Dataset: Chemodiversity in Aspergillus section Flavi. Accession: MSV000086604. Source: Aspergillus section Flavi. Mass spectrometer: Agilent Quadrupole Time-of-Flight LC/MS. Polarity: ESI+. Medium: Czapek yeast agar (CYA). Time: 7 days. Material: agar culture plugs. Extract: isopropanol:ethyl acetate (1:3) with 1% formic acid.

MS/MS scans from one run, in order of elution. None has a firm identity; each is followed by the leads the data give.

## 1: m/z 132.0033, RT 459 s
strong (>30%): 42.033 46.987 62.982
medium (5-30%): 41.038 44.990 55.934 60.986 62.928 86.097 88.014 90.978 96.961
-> Reads as inorganic or metal-containing ion. Confidence 0.80.

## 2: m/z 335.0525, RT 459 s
strong (>30%): 84.959 291.024 [C15H8NaO5+]
medium (5-30%): 147.116 220.036 247.100 299.714 303.087 327.003
-> [M+Na]+ of C17H12O6; best candidate, uncertain: Aflatoxin b1, COc1cc2c(c3oc(=O)c4c(c13)CCC4=O)C1C=COC1O2. Confidence 0.53.
Candidates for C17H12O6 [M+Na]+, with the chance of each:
  Aflatoxin b1, COc1cc2c(c3oc(=O)c4c(c13)CCC4=O)C1C=COC1O2, p=0.53
  other, p=0.47

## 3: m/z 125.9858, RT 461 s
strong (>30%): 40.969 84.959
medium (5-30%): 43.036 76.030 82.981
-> Reads as inorganic or metal-containing ion. This scan alone may not settle the call. Confidence 0.74.

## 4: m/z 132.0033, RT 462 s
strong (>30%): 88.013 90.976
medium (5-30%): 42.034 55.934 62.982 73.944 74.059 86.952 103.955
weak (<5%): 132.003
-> Reads as inorganic or metal-containing ion. This scan alone may not settle the call. Confidence 0.77.

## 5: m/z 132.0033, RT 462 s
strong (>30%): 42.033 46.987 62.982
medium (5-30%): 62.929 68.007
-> Reads as inorganic or metal-containing ion. Confidence 0.80.

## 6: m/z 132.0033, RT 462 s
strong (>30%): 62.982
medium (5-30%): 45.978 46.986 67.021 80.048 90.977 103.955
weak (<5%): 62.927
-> Reads as inorganic or metal-containing ion. Confidence 0.80.

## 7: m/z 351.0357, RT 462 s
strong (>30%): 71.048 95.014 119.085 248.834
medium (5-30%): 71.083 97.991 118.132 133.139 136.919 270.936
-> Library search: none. No formula scored well. By mass alone: 119.085 C9H11+, 95.014 C5H3O2+.

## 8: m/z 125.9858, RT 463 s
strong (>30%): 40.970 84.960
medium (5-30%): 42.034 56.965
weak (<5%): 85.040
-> Reads as inorganic or metal-containing ion. Confidence 0.80.

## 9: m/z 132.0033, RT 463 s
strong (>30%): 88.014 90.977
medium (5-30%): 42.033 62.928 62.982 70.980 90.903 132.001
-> Reads as inorganic or metal-containing ion. This scan alone may not settle the call. Confidence 0.76.

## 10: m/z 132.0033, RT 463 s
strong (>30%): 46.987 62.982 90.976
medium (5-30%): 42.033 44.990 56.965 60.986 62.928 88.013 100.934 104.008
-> Reads as inorganic or metal-containing ion. Confidence 0.80.

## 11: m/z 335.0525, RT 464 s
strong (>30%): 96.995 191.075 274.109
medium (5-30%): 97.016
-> The ion is C17H12NaO6+. This scan alone may not settle the call. Some main peaks are unassigned, so the spectrum may be mixed.

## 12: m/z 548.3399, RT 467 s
strong (>30%): 122.027 [C3H8NO2S+] 391.300 409.310 548.341 [C31H50NO5S+ (precursor)]
medium (5-30%): 267.174 [C19H23O+] 285.186 299.236 [C21H31O+] 321.223
weak (<5%): 123.117 [C9H15+] 127.112 [C8H15O+] 195.115 [C15H15+] 229.195 [C17H25+] 335.236 [C24H31O+]
-> Ion C31H50NO5S+, likely [M+H]+ of C31H49NO5S; structure open. Confidence 0.90.

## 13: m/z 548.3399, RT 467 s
strong (>30%): 122.027 [C3H8NO2S+] 267.174 [C19H23O+] 285.185 321.222 391.300
medium (5-30%): 97.101 [C7H13+] 111.081 [C7H11O+] 123.116 [C9H15+] 137.095 [C9H13O+] 139.111 [C9H15O+] 149.096 [C10H13O+] 159.082 [C8H15OS+] 203.182 [C12H27S+] 215.144 [C12H23OS+] 229.158 [C16H21O+] 285.219 [C20H29O+] 295.207 309.219 [C22H29O+] 335.237 409.310 454.011 483.355
-> Ion C31H50NO5S+, likely [M+H]+ of C31H49NO5S; structure open. Confidence 0.88.

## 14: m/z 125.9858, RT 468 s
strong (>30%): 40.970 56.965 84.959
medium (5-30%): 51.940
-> Reads as inorganic or metal-containing ion. Confidence 0.80.

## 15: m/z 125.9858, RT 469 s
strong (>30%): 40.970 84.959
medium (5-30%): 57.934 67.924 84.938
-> Reads as inorganic or metal-containing ion. This scan alone may not settle the call. Confidence 0.75.
